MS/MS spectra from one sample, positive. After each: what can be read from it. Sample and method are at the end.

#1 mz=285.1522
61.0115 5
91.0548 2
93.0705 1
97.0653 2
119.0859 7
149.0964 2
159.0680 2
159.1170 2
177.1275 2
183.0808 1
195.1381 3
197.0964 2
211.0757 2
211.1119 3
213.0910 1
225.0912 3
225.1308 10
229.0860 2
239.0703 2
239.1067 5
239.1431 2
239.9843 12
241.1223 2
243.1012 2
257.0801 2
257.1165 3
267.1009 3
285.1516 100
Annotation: Neutral losses: C2H4O2 to 225.1308. Fragments with one fitting formula: 149.0964 C10H13O+, 119.0859 C9H11+, 97.0653 C6H9O+, 93.0705 C7H9+, 91.0548 C7H7+. Retention time: 350 s.

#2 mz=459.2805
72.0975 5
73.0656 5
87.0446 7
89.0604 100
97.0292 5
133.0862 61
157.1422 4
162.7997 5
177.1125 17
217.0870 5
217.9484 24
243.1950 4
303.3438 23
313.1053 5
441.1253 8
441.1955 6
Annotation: Formula candidates: C20H43O11+ 0.65. Top candidate: [M+H]+ of C20H42O11. If C20H43O11+: fragments: 217.0870 C13H13O3+, 177.1125 C8H17O4+, 133.0862 C6H13O3+, 97.0292 C5H5O2+, 89.0604 C4H9O2+, 87.0446 C4H7O2+, 73.0656 C4H9O+. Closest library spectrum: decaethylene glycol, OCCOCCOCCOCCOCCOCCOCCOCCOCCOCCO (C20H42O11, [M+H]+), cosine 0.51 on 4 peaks; too weak to name it. Retention time: 350 s.

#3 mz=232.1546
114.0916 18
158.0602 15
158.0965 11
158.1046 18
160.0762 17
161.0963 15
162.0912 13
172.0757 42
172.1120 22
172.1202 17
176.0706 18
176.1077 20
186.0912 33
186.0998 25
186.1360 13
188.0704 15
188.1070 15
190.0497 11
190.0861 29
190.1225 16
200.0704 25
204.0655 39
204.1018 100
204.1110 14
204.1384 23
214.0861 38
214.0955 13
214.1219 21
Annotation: Ion formula probably C11H22NO4+. Retention time: 351 s.

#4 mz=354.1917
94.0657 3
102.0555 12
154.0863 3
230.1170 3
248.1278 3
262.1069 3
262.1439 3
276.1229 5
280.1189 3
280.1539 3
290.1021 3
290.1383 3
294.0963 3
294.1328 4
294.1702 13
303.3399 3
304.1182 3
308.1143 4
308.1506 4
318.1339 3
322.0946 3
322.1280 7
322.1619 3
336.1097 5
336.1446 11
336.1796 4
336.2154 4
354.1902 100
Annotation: Neutral losses: C2H6O to 308.1506, C2H4O2 to 294.1702. Fragments with one fitting formula: 102.0555 C4H8NO2+, 94.0657 C6H8N+. Retention time: 355 s.

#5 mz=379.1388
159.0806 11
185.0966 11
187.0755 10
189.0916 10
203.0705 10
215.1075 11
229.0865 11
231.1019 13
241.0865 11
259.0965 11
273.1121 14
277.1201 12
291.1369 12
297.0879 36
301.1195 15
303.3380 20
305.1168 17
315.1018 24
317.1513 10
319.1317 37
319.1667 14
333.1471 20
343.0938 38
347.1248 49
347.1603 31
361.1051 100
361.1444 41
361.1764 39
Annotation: Ion formula probably C19H23O8+. This scan alone may not settle the call. Retention time: 355 s.

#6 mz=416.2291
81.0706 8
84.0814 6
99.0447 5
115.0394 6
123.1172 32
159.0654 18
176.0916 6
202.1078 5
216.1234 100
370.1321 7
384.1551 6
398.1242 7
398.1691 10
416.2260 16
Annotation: C20H34NO8+; most likely C20H33NO8 as [M+H]+. No structure assigned. Confidence 0.77. Retention time: 355 s.
Fragment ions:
- 416.2260: precursor
- 216.1234: C10H18NO4+
- 202.1078: C9H16NO4+
- 176.0916: C7H14NO4+
- 159.0654: C7H11O4+
- 123.1172: C9H15+
- 115.0394: C5H7O3+
- 99.0447: C5H7O2+
- 84.0814: C5H10N+
- 81.0706: C6H9+
Ranked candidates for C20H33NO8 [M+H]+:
- COC(=O)CCC(=O)OCCN1C(C)(C)CC(OC(=O)CCC(=O)O)CC1(C)C (in silico) (13%)
- none of these (87%)

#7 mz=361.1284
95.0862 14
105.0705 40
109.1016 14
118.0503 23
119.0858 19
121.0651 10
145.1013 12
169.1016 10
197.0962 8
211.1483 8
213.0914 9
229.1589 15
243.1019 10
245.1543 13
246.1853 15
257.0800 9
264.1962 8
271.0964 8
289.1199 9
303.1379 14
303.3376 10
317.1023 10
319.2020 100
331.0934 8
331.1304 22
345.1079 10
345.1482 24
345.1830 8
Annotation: The ion is C19H21O7+. Some main peaks are unassigned, so the spectrum may be mixed. Retention time: 356 s.

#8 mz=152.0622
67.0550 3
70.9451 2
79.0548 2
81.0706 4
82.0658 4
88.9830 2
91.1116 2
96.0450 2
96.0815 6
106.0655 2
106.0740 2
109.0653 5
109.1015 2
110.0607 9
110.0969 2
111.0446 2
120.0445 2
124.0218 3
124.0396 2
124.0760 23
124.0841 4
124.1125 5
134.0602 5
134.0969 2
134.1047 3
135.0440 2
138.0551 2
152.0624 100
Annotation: Unassigned. Retention time: 356 s.

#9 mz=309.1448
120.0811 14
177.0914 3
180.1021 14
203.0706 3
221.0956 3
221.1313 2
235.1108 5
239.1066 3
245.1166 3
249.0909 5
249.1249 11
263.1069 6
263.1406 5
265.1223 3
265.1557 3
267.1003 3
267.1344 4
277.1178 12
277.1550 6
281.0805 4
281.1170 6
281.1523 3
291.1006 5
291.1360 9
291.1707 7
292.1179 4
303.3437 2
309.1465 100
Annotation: C15H21N2O5+; most likely C15H20N2O5 as [M+H]+. No structure assigned. Confidence 0.78. Retention time: 357 s.
Fragment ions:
- 309.1465: precursor
- 292.1179: C15H18NO5+ loss of NH3
- 291.1360: C15H19N2O4+ loss of H2O
- 267.1344: C13H19N2O4+ loss of C2H2O
- 265.1557: C14H21N2O3+ loss of CO2
- 263.1406: C14H19N2O3+ loss of CH2O2
- 249.1249: C13H17N2O3+ loss of C2H4O2
- 203.0706: C12H11O3+
- 180.1021: C10H14NO2+
- 177.0914: C11H13O2+
- 120.0811: C8H10N+
Ranked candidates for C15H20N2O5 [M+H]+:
- COC(=O)CC(N)C(=O)NC(Cc1ccccc1)C(=O)OC (20%)
- COC(=O)C(Cc1ccccc1)NC(=O)CCC(N)C(=O)O (in silico) (3%)
- none of these (77%)

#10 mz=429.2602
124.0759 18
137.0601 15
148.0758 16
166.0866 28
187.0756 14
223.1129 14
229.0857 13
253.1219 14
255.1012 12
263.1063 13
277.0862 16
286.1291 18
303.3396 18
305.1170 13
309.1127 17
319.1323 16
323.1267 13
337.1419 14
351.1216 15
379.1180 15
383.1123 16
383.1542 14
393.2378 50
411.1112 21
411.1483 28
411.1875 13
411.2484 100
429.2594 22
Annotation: Ion formula probably C21H37N2O7+. This scan alone may not settle the call. Retention time: 357 s.

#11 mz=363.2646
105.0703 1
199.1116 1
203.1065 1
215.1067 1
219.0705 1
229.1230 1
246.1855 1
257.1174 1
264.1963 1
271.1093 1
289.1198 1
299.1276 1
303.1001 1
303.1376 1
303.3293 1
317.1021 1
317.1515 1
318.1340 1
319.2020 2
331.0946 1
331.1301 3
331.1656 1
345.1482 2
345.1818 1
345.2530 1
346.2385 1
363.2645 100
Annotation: Ion formula probably C21H35N2O3+. Retention time: 358 s.

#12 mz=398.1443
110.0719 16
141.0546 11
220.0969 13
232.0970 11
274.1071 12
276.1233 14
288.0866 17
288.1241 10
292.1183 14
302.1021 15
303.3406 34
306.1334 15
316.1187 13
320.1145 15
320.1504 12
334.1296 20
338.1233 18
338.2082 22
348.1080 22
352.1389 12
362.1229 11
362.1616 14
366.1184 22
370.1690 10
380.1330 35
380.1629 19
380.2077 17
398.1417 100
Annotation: Neutral losses: CH4O to 366.1184, CH2O2 to 352.1389, C2H4O2 to 338.1233, CH2O2 + H2O to 334.1296. Fragments with one fitting formula: 110.0719 C5H8N3+. Retention time: 358 s.

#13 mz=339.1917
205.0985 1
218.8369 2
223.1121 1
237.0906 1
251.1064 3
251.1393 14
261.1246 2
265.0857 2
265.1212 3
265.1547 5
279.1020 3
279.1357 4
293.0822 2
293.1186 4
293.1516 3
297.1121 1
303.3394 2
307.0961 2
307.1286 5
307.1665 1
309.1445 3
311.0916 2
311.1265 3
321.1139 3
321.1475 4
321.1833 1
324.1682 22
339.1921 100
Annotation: Neutral losses: C2H6O to 293.1516. Formula candidates: C17H27N2O5+ 0.82. Top candidate: [M+H]+ of C17H26N2O5. If C17H27N2O5+: peaks explained: 321.1833 C17H25N2O4+, 309.1445 C15H21N2O5+, 307.1665 C16H23N2O4+, 293.1516 C15H21N2O4+, 279.1357 C14H19N2O4+, 265.1547 C14H21N2O3+, 261.1246 C14H17N2O3+, 251.1393 C13H19N2O3+, 223.1121 C16H15O+, 205.0985 C11H13N2O2+. Retention time: 359 s.

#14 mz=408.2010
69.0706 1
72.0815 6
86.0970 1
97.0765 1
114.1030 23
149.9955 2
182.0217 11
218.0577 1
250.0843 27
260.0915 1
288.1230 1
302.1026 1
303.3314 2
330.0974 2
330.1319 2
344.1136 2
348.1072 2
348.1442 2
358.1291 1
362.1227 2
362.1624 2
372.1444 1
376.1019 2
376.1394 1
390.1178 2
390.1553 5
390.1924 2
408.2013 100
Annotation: Fragments with one fitting formula: 114.1030 C5H12N3+, 86.0970 C5H12N+, 72.0815 C4H10N+, 69.0706 C5H9+. Retention time: 360 s.

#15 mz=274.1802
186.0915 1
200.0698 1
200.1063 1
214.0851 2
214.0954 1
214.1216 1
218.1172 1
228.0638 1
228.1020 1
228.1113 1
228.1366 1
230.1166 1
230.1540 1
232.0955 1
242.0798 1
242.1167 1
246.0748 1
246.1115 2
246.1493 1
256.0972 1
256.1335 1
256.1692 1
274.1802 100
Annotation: Neutral losses: C2H4 to 246.1493, C4H8 to 218.1172. Retention time: 361 s.

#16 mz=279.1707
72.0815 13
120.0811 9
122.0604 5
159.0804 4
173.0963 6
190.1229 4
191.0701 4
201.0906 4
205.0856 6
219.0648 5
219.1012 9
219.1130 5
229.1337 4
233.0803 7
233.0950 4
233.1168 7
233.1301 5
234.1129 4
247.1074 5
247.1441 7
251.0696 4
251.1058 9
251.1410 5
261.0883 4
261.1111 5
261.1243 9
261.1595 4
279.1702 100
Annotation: Ion formula probably C15H23N2O3+. This spectrum alone may not be enough to confirm it. Confidence 0.72. Retention time: 363 s.
Fragment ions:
- 279.1702: precursor
- 247.1441: C14H19N2O2+ loss of CH4O
- 234.1129: C13H16NO3+ loss of C2H7N
- 233.1301: C13H17N2O2+ loss of C2H6O
- 229.1337: C14H17N2O+ loss of CH6O2
- 219.1130: C12H15N2O2+ loss of C3H8O
- 191.0701: C11H11O3+ loss of C4H12N2
- 190.1229: C12H16NO+ loss of C3H7NO2
- 173.0963: C12H13O+
- 159.0804: C11H11O+
- 122.0604: C7H8NO+
- 120.0811: C8H10N+
- 72.0815: C4H10N+
Ranked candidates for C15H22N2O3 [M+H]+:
- Feruloylcadaverine, COc1cc(C=CC(=O)NCCCCCN)ccc1O (39%)
- none of these (61%)

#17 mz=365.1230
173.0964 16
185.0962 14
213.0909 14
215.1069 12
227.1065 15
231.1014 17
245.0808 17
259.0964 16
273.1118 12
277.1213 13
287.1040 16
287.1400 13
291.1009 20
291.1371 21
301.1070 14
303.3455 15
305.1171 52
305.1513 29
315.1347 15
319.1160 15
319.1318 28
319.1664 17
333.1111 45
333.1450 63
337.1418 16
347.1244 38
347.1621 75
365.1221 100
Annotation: C18H21O8+; most likely C18H20O8 as [M+H]+. No structure assigned. Retention time: 363 s.

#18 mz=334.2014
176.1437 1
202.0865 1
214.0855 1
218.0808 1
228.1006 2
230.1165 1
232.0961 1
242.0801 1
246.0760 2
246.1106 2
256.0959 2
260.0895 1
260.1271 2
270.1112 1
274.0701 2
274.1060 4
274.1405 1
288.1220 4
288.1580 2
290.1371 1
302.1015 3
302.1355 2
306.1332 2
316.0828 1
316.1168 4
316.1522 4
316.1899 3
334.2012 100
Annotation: Ion formula probably C19H28NO4+. Retention time: 364 s.

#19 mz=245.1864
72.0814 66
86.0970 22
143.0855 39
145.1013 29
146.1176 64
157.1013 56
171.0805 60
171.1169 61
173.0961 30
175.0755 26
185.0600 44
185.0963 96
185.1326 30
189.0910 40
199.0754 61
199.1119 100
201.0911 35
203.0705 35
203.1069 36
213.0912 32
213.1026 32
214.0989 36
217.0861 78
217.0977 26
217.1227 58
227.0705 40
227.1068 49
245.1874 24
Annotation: Fragments with one fitting formula: 86.0970 C5H12N+, 72.0814 C4H10N+. Retention time: 364 s.

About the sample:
Listed for the study as a whole: Synechococcus, environmental samples
MS platform: Orbitrap QExactive HF
Preparation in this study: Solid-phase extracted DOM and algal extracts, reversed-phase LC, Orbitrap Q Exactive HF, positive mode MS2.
This injection: material: marine DOM
Title: DOM Interlab-LCMS 2021 - lab15
